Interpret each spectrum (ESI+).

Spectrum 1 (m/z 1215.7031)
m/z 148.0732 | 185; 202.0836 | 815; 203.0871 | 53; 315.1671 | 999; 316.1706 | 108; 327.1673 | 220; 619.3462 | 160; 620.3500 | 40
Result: Tentative composition C66H96N8NaO12+. Likely class: Tetrapyrroles and derivatives. Elutes at 4.5 min.
Peak assignments: m/z 148.0732 C7H11NNaO+
Ranked candidates for C33H48N4O6 [2M+Na]+: Stercobilinogen, CCC1C(=O)NC(Cc2[nH]c(Cc3[nH]c(CC4NC(=O)C(C)C4CC)c(C)c3CCC(=O)O)c(CCC(=O)O)c2C)C1C: 0.30; not listed: 0.70

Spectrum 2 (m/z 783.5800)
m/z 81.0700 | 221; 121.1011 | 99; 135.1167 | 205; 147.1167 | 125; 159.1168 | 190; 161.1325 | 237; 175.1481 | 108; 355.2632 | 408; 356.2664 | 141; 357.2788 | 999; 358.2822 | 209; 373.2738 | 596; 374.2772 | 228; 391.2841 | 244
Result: Tentative composition C48H79O8+. Elutes at 4.5 min.
Peak assignments: m/z 81.0700 C6H9+; m/z 121.1011 C9H13+; m/z 135.1167 C10H15+; m/z 147.1167 C11H15+; m/z 159.1168 C12H15+; m/z 161.1325 C12H17+; m/z 175.1481 C13H19+; m/z 355.2632 C24H35O2+; m/z 357.2788 C24H37O2+; m/z 373.2738 C24H37O3+; m/z 391.2841 C24H39O4+
Ranked candidates for C48H78O8 [M+H]+: CC(CCC(=O)OC1CCC2(C)C(C1)CC(O)C1C2CC(O)C2(C)C(C(C)CCC(=O)O)CCC12)C1CCC2C3CCC4CC(O)CCC4(C)C3CC(O)C12C: 0.29; CC(CCC(=O)O)C1CCC2C3C(O)CC4CC(OC(=O)CCC(C)C5CCC6C7C(O)CC8CC(O)CCC8(C)C7CC(O)C56C)CCC4(C)C3CCC12C: 0.14; CC(CCC(=O)OC1CCC2(C)C(C1)CC(O)C1C2CC(O)C2(C)C(C(C)CCC(=O)O)CCC12)C1CCC2C3C(O)CC4CC(O)CCC4(C)C3CCC12C: 0.04; not listed: 0.53

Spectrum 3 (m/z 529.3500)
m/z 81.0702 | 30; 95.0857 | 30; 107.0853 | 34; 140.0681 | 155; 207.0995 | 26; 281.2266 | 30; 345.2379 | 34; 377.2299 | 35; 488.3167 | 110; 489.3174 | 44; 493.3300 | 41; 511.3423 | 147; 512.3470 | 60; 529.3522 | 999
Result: Ion C30H50NaO6+, likely [M+Na]+ of C30H50O6; structure open. Elutes at 4.6 min.
Peak assignments: m/z 81.0702 C6H9+; m/z 95.0857 C7H11+; m/z 107.0853 C8H11+; m/z 207.0995 C10H16NaO3+; m/z 281.2266 C21H29+; m/z 345.2379 C20H34NaO3+; m/z 511.3423 C30H48NaO5+; m/z 529.3522 C30H50NaO6+ precursor

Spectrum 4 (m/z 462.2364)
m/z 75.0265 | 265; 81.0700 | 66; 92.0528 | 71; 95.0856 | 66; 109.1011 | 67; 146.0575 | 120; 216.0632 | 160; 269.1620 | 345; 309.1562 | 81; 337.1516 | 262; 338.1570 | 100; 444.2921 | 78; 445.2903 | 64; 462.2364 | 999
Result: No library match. No formula scored well. Small ions: 109.1011 C8H13+, 95.0856 C7H11+, 81.0700 C6H9+. Elutes at 4.4 min.

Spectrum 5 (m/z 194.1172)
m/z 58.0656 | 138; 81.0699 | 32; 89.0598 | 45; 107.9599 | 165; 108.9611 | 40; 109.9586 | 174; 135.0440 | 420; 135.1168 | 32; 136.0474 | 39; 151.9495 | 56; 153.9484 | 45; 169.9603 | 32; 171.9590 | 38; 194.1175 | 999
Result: Ion C11H16NO2+, likely [M+H]+ of C11H15NO2; structure open. Elutes at 4.2 min.
Peak assignments: m/z 58.0656 C3H8N+; m/z 81.0699 C6H9+; m/z 135.0440 C8H7O2+; m/z 135.1168 C10H15+; m/z 194.1175 C11H16NO2+ precursor

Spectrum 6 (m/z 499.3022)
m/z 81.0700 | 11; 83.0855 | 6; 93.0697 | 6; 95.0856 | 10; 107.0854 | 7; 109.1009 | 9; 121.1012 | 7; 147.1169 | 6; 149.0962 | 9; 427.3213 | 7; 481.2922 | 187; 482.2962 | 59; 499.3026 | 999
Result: Ion C28H44NaO6+, likely [M+Na]+ of C28H44O6; structure open. Elutes at 4.3 min.
Peak assignments: m/z 81.0700 C6H9+; m/z 95.0856 C7H11+; m/z 109.1009 C8H13+; m/z 149.0962 C10H13O+; m/z 481.2922 C28H42NaO5+; m/z 499.3026 C28H44NaO6+ precursor

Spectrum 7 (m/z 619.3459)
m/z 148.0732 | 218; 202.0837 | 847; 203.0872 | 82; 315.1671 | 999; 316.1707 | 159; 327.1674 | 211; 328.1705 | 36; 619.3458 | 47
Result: [M+Na]+ of C33H48N4O6, probably Stercobilinogen, CCC1C(=O)NC(Cc2[nH]c(Cc3[nH]c(CC4NC(=O)C(C)C4CC)c(C)c3CCC(=O)O)c(CCC(=O)O)c2C)C1C. Elutes at 4.5 min.
Peak assignments: m/z 148.0732 C7H11NNaO+; m/z 202.0837 C10H13NNaO2+; m/z 619.3458 C33H48N4NaO6+ precursor
Ranked candidates for C33H48N4O6 [M+Na]+: Stercobilinogen, CCC1C(=O)NC(Cc2[nH]c(Cc3[nH]c(CC4NC(=O)C(C)C4CC)c(C)c3CCC(=O)O)c(CCC(=O)O)c2C)C1C: 0.77; not listed: 0.23

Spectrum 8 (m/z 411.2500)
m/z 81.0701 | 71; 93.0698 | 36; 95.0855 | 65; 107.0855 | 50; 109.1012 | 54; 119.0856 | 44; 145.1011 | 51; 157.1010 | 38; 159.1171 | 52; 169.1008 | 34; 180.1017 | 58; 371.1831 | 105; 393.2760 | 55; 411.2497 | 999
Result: Ion C24H36NaO4+, likely [M+Na]+ of C24H36O4; structure open. Elutes at 4.2 min.
Peak assignments: m/z 81.0701 C6H9+; m/z 93.0698 C7H9+; m/z 95.0855 C7H11+; m/z 107.0855 C8H11+; m/z 109.1012 C8H13+; m/z 119.0856 C9H11+; m/z 145.1011 C11H13+; m/z 157.1010 C12H13+; m/z 159.1171 C12H15+; m/z 169.1008 C13H13+; m/z 411.2497 C24H36NaO4+ precursor

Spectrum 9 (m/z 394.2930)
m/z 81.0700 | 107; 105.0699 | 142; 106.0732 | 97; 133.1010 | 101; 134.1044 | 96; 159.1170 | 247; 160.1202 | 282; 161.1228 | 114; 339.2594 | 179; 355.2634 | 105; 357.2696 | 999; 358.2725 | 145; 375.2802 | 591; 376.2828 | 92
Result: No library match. No formula scored well. Small ions: 159.1170 C12H15+, 133.1010 C10H13+, 105.0699 C8H9+, 81.0700 C6H9+. Elutes at 4.6 min.

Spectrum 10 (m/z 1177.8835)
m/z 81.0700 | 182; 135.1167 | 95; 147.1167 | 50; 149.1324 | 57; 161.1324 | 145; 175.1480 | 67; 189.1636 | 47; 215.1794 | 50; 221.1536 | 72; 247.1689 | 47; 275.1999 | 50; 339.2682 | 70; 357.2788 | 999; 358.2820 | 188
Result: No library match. No formula scored well. Small ions: 161.1324 C12H17+, 149.1324 C11H17+, 135.1167 C10H15+, 81.0700 C6H9+. Elutes at 4.4 min.

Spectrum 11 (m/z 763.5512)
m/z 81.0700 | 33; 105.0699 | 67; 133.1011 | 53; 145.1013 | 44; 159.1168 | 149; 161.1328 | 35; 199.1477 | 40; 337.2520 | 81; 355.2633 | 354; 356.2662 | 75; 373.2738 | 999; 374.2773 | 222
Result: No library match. No formula scored well. Small ions: 159.1168 C12H15+, 133.1011 C10H13+, 105.0699 C8H9+. Elutes at 4.6 min.

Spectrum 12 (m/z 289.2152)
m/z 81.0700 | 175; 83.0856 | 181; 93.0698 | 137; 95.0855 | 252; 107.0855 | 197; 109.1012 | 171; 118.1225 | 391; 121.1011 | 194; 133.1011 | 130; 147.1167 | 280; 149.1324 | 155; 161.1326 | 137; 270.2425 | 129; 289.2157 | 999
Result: Ion formula C19H29O2+; adduct and structure open. Elutes at 4.4 min.
Peak assignments: m/z 81.0700 C6H9+; m/z 83.0856 C6H11+; m/z 93.0698 C7H9+; m/z 95.0855 C7H11+; m/z 107.0855 C8H11+; m/z 109.1012 C8H13+; m/z 121.1011 C9H13+; m/z 133.1011 C10H13+; m/z 147.1167 C11H15+; m/z 149.1324 C11H17+; m/z 161.1326 C12H17+; m/z 289.2157 C19H29O2+ precursor

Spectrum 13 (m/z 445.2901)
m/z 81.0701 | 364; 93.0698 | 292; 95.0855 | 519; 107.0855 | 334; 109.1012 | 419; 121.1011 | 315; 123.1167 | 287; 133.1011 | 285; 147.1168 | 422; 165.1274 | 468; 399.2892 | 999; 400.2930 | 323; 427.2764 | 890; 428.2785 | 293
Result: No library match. No formula scored well. Small ions: 147.1168 C11H15+, 133.1011 C10H13+, 123.1167 C9H15+, 121.1011 C9H13+, 109.1012 C8H13+, 107.0855 C8H11+, 95.0855 C7H11+, 93.0698 C7H9+, 81.0701 C6H9+. Elutes at 4.3 min.

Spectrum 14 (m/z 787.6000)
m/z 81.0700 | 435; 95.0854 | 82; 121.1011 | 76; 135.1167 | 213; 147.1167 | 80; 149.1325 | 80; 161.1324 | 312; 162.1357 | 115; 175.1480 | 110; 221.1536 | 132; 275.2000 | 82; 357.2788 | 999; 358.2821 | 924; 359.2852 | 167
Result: Tentative composition C48H81O8+. The selected precursor is its M+2 isotope peak. Elutes at 4.5 min.

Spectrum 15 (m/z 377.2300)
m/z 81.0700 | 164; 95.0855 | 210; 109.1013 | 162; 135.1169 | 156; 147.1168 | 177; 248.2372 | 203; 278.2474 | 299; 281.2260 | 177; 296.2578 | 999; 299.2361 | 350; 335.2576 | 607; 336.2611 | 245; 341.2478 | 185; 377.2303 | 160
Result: Tentative composition C22H33O5+. This scan alone may not settle the call. Some main peaks are unassigned, so the spectrum may be mixed. Elutes at 4.3 min.

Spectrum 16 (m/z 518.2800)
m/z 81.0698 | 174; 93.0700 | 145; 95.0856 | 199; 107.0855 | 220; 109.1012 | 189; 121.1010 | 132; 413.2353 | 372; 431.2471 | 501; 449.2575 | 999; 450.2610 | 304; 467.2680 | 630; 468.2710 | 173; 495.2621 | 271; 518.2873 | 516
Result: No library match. No formula scored well. Small ions: 121.1010 C9H13+, 109.1012 C8H13+, 107.0855 C8H11+, 95.0856 C7H11+, 93.0700 C7H9+, 81.0698 C6H9+. Elutes at 4.3 min.

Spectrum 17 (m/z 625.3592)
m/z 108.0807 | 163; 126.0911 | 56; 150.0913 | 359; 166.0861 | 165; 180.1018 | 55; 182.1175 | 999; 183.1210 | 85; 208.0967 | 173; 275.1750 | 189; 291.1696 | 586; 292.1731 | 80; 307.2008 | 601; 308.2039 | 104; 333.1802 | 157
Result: Tentative composition C34H49N4O7+. Elutes at 4.3 min.
Peak assignments: m/z 108.0807 C7H10N+; m/z 126.0911 C7H12NO+; m/z 150.0913 C9H12NO+; m/z 166.0861 C9H12NO2+; m/z 180.1018 C10H14NO2+; m/z 182.1175 C10H16NO2+; m/z 208.0967 C11H14NO3+; m/z 275.1750 C16H23N2O2+; m/z 291.1696 C16H23N2O3+; m/z 307.2008 C17H27N2O3+; m/z 333.1802 C18H25N2O4+

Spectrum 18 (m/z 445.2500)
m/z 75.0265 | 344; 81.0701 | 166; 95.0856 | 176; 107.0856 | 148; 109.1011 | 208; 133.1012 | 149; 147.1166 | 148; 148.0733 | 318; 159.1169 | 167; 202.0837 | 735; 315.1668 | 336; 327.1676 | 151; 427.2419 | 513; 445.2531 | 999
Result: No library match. No formula scored well. Small ions: 159.1169 C12H15+, 147.1166 C11H15+, 133.1012 C10H13+, 109.1011 C8H13+, 107.0856 C8H11+, 95.0856 C7H11+, 81.0701 C6H9+. Elutes at 4.2 min.

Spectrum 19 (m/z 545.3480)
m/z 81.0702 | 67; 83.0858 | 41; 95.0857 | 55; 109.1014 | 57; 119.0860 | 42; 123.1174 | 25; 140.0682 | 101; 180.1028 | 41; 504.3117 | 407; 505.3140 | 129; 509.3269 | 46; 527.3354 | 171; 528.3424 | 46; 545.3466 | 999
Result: Tentative composition C32H49O7+. This scan alone may not settle the call. Elutes at 4.2 min.

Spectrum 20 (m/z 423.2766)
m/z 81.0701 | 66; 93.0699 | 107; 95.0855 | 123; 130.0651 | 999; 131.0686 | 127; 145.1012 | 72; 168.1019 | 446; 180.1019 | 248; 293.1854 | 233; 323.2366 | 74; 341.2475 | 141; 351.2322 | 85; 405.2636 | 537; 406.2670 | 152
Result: Tentative composition C24H39O6+. This scan alone may not settle the call. Some main peaks are unassigned, so the spectrum may be mixed. Elutes at 4.2 min.

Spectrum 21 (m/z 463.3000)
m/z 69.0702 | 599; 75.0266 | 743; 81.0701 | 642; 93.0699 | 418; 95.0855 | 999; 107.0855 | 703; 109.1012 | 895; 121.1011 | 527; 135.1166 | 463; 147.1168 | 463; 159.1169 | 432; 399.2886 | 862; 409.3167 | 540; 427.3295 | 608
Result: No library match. No formula scored well. Small ions: 159.1169 C12H15+, 147.1168 C11H15+, 135.1166 C10H15+, 121.1011 C9H13+, 109.1012 C8H13+, 107.0855 C8H11+, 95.0855 C7H11+, 93.0699 C7H9+, 81.0701 C6H9+, 69.0702 C5H9+. Elutes at 4.3 min.

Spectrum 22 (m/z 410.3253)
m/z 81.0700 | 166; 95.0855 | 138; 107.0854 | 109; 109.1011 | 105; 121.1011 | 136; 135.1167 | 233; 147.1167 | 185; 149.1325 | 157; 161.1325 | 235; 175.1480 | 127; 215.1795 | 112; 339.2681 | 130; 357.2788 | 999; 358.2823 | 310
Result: [M+NH4]+ of C24H40O4; probably Deoxycholic acid, CC(CCC(=O)O)C1CCC2C3CCC4CC(O)CCC4(C)C3CC(O)C12C or a near isomer. Elutes at 4.4 min.
Peak assignments: m/z 81.0700 C6H9+; m/z 95.0855 C7H11+; m/z 107.0854 C8H11+; m/z 109.1011 C8H13+; m/z 121.1011 C9H13+; m/z 135.1167 C10H15+; m/z 147.1167 C11H15+; m/z 149.1325 C11H17+; m/z 161.1325 C12H17+; m/z 175.1480 C13H19+; m/z 215.1795 C16H23+; m/z 339.2681 C24H35O+; m/z 357.2788 C24H37O2+
Ranked candidates for C24H40O4 [M+NH4]+: Deoxycholic acid, CC(CCC(=O)O)C1CCC2C3CCC4CC(O)CCC4(C)C3CC(O)C12C: 0.41; Hyodeoxycholic acid, CC(CCC(=O)O)C1CCC2C3CC(O)C4CC(O)CCC4(C)C3CCC12C: 0.08; ChenoDeoxyCholic acid, CC(CCC(=O)O)C1CCC2C3C(O)CC4CC(O)CCC4(C)C3CCC12C: 0.08; CC(CCC(=O)O)C1CCC2C3CCC4CC(O)CCC4(C)C3C(O)CC12C: 0.04; 11beta,12beta-Dihydroxy-5beta-cholan-24-oic Acid, CC(CCC(=O)O)C1CCC2C3CCC4CCCCC4(C)C3C(O)C(O)C12C: 0.04; not listed: 0.35

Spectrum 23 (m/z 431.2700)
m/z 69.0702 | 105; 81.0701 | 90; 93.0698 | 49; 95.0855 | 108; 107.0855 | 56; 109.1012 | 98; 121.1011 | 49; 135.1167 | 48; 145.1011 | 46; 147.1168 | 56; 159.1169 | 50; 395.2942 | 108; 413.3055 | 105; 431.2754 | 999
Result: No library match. No formula scored well. Mass differences fit HCl to 395.2942. Small ions: 159.1169 C12H15+, 147.1168 C11H15+, 145.1011 C11H13+, 135.1167 C10H15+, 121.1011 C9H13+, 109.1012 C8H13+, 107.0855 C8H11+, 95.0855 C7H11+, 93.0698 C7H9+, 81.0701 C6H9+, 69.0702 C5H9+. Elutes at 4.3 min.

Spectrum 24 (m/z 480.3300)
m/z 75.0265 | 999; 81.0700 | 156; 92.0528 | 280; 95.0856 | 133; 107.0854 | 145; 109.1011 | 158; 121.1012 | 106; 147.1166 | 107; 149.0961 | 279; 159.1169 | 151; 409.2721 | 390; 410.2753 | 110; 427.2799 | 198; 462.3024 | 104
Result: Tentative composition C27H46NO6+. This scan alone may not settle the call. Elutes at 4.3 min.

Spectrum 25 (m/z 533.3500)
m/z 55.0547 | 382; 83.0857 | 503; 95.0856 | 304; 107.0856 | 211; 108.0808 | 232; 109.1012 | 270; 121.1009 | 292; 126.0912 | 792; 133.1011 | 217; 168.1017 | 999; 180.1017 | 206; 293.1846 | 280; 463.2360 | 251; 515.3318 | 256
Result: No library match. No formula scored well. Small ions: 133.1011 C10H13+, 121.1009 C9H13+, 109.1012 C8H13+, 108.0808 C7H10N+, 107.0856 C8H11+, 95.0856 C7H11+, 83.0857 C6H11+, 55.0547 C4H7+. Elutes at 4.4 min.

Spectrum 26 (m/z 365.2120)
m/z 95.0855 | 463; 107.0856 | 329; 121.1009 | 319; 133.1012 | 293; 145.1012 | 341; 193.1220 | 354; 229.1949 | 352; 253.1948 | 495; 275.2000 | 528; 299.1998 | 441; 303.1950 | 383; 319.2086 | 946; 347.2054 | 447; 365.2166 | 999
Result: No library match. Tentative formulas, best first: C21H33O3S+ 0.08. Small ions: 145.1012 C11H13+, 133.1012 C10H13+, 121.1009 C9H13+, 107.0856 C8H11+, 95.0855 C7H11+. Elutes at 4.4 min.

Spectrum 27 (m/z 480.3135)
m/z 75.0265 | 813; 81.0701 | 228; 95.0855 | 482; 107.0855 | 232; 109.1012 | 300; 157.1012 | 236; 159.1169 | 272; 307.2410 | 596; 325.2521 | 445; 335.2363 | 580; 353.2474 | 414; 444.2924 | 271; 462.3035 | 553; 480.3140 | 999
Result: Ion C27H46NO4S+, likely [M+H]+ of C27H45NO4S; structure open. This scan alone may not settle the call. Elutes at 4.3 min.
Peak assignments: m/z 75.0265 C3H7S+; m/z 81.0701 C6H9+; m/z 95.0855 C7H11+; m/z 107.0855 C8H11+; m/z 109.1012 C8H13+; m/z 157.1012 C12H13+; m/z 159.1169 C12H15+; m/z 325.2521 C23H33O+; m/z 335.2363 C24H31O+; m/z 353.2474 C24H33O2+; m/z 444.2924 C27H42NO2S+; m/z 462.3035 C27H44NO3S+; m/z 480.3140 C27H46NO4S+ precursor
Ranked candidates for C27H45NO4S [M+H]+: CSCCNC(=O)C=CC(C)C1CCC2C3C(O)C(O)C4CC(O)CCC4(C)C3CCC12C (in silico): 0.09; CSCCNC(=O)CC=C(C)C1CCC2C3C(O)CC4CC(O)CCC4(C)C3CC(O)C12C (in silico): 0.04; not listed: 0.87

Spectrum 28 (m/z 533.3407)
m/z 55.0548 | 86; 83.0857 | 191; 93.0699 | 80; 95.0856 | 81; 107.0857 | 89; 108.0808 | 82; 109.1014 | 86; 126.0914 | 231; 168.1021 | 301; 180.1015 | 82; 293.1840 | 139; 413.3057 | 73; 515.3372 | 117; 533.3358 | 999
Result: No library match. Tentative formulas, best first: C30H49N2O4S+ 0.39. Small ions: 109.1014 C8H13+, 108.0808 C7H10N+, 107.0857 C8H11+, 95.0856 C7H11+, 93.0699 C7H9+, 83.0857 C6H11+, 55.0548 C4H7+. Elutes at 4.4 min.

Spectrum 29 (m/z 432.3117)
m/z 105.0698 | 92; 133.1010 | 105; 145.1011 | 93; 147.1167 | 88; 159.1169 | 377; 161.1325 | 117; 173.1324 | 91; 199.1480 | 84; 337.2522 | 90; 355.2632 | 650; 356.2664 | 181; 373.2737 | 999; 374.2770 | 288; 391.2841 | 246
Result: Tentative composition C26H42NO4+. This ion alone may not settle the call. Elutes at 4.5 min.
Peak assignments: m/z 105.0698 C8H9+; m/z 133.1010 C10H13+; m/z 145.1011 C11H13+; m/z 147.1167 C11H15+; m/z 159.1169 C12H15+; m/z 161.1325 C12H17+; m/z 173.1324 C13H17+; m/z 199.1480 C15H19+; m/z 337.2522 C24H33O+; m/z 355.2632 C24H35O2+; m/z 373.2737 C24H37O3+; m/z 391.2841 C24H39O4+

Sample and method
Organism or sample type: Rattus norvegicus
MS platform: Q Exactive
Preparation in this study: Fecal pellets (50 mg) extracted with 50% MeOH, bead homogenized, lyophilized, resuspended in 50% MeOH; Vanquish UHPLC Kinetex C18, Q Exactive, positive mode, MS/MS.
This injection: material: feces
Title: ONR RatStudy
